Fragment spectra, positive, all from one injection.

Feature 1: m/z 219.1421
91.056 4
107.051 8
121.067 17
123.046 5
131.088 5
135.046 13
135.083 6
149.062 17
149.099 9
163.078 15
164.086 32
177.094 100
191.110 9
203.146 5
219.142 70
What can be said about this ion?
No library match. Tentative formulas, best first: C11H23O2S+, score 0.72. Top candidate: [M+H]+ of C11H22O2S. If C11H23O2S+: main product ions: 191.110 C9H19O2S+, 177.094 C8H17O2S+, 163.078 C7H15O2S+, 149.099 C7H17OS+, 149.062 C6H13O2S+, 135.083 C6H15OS+, 135.046 C5H11O2S+, 131.088 C7H15S+, 123.046 C4H11O2S+, 121.067 C5H13OS+, 91.056 C7H7+. Mass differences fit C3H6 to 177.094. Eluted at 4.7 min.

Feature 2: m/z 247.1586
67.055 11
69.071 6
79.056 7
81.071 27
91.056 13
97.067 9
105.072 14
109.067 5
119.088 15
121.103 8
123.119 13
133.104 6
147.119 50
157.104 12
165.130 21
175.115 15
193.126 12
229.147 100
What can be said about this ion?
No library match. No formula scored well. Mass differences fit H2O to 229.147, 3 H2O to 193.126. By mass alone: 81.071 C6H9+, 69.071 C5H9+, 67.055 C5H7+. Eluted at 4.7 min.

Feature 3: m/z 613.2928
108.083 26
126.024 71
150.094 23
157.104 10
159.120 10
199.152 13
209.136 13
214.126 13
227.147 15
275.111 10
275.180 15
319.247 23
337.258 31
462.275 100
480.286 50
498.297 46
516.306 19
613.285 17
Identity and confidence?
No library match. No formula scored well. Eluted at 4.7 min.

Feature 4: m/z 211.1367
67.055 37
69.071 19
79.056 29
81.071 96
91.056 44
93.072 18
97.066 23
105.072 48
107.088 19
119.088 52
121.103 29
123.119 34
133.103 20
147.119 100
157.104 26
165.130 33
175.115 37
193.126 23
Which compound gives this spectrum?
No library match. No formula scored well. Mass differences fit 2 H2O to 175.115, CH2O2 to 165.130, 3 H2O to 157.104, CH2O2 + H2O to 147.119. Eluted at 4.7 min.

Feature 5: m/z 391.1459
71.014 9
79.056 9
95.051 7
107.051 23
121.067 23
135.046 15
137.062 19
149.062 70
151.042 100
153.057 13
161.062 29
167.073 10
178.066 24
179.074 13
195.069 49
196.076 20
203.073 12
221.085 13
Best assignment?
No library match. No formula scored well. By mass alone: 79.056 C6H7+, 71.014 C3H3O2+. Eluted at 4.7 min.

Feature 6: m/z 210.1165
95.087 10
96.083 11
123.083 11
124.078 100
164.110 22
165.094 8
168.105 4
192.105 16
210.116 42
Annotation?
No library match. No formula scored well. Mass differences fit H2O to 192.105, CH2O2 to 164.110. Eluted at 4.7 min.

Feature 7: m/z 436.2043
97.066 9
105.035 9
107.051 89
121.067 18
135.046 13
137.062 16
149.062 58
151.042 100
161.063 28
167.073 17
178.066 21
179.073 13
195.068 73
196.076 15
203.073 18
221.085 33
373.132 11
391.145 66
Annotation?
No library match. No formula scored well. Mass differences fit C2H7N to 391.145. Eluted at 4.7 min.

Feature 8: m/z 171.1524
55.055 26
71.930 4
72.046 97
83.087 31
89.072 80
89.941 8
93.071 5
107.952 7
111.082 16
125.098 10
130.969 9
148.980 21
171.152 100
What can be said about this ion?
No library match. No formula scored well. By mass alone: 83.087 C6H11+, 72.046 C3H6NO+, 55.055 C4H7+. Eluted at 4.7 min.

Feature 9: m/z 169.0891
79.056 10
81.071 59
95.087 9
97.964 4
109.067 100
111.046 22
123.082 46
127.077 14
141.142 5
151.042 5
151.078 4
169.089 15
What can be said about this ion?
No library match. No formula scored well. Mass differences fit C2H2O to 127.077, CH2O2 to 123.082, C2H4O2 to 109.067. By mass alone: 81.071 C6H9+, 79.056 C6H7+. Eluted at 4.8 min.

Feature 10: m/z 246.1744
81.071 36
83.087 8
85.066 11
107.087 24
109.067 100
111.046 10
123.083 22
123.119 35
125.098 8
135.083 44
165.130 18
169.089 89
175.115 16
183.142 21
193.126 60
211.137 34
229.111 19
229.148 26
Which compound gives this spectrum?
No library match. No formula scored well. Mass differences fit NH3 to 229.148, H2O + NH3 to 211.137. By mass alone: 83.087 C6H11+, 81.071 C6H9+. Eluted at 4.8 min.

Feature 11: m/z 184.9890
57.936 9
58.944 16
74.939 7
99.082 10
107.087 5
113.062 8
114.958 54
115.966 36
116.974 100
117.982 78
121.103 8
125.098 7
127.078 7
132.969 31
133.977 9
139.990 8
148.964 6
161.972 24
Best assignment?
Reads as inorganic or metal-containing ion. Estimated probability 0.80. Eluted at 4.8 min.

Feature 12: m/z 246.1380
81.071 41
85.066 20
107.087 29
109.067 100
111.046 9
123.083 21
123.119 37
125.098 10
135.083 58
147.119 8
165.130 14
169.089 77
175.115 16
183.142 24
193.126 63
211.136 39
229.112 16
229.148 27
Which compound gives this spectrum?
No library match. No formula scored well. Mass differences fit NH3 to 229.112. By mass alone: 81.071 C6H9+. Eluted at 4.8 min.

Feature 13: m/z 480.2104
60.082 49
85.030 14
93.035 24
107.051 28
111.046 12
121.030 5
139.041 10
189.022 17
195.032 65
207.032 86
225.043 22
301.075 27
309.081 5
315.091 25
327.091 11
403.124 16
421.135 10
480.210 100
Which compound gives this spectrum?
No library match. No formula scored well. Mass differences fit C3H9N to 421.135. By mass alone: 85.030 C4H5O2+, 60.082 C3H10N+. Possible markers: 85.030 (the acylcarnitine marker). Eluted at 4.8 min.

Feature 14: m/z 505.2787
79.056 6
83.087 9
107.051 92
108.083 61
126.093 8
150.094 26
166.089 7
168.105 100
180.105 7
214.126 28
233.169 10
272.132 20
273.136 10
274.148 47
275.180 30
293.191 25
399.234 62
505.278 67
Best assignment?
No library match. No formula scored well. By mass alone: 83.087 C6H11+, 79.056 C6H7+. Eluted at 4.8 min.

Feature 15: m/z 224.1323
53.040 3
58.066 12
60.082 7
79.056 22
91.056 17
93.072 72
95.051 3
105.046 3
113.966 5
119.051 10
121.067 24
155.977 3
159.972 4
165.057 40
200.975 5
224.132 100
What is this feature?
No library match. No formula scored well. Mass differences fit C3H9N to 165.057. By mass alone: 60.082 C3H10N+, 58.066 C3H8N+. Eluted at 4.8 min.

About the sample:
Organism or sample type: Mus musculus
Mass spectrometer: Q Exactive
Study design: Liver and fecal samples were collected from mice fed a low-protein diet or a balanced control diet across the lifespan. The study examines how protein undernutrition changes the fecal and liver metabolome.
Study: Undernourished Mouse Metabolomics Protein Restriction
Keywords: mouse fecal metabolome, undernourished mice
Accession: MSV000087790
